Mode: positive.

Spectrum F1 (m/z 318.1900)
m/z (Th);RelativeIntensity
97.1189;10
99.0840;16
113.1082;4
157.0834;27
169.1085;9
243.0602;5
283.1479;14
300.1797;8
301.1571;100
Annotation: Composition C15H28NO6+; not identified further. This scan alone may not settle the call. Much of the strong signal is not assigned to this ion. Elutes at 0.3 min.

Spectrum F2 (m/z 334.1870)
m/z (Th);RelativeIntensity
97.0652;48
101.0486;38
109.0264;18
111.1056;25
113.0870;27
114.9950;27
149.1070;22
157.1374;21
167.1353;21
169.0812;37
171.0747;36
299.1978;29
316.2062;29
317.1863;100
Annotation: Best ion formula, uncertain: C15H28NO7+. This spectrum alone may not be enough to confirm it. Much of the strong signal is not assigned to this ion. Elutes at 0.5 min.

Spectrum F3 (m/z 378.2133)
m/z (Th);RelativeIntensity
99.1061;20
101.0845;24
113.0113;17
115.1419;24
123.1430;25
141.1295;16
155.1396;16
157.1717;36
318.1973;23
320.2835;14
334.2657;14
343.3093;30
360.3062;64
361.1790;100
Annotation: Best ion formula, uncertain: C17H32NO8+. This scan alone may not settle the call. Much of the strong signal is not assigned to this ion. Elutes at 0.5 min.

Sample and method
Organism or sample type: Homo sapiens
Mass spectrometer: LTQ Velos ETD
Clinical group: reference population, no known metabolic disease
Method: LC-MS/MS lipidomics, positive mode
Material: cerebrospinal fluid
Study: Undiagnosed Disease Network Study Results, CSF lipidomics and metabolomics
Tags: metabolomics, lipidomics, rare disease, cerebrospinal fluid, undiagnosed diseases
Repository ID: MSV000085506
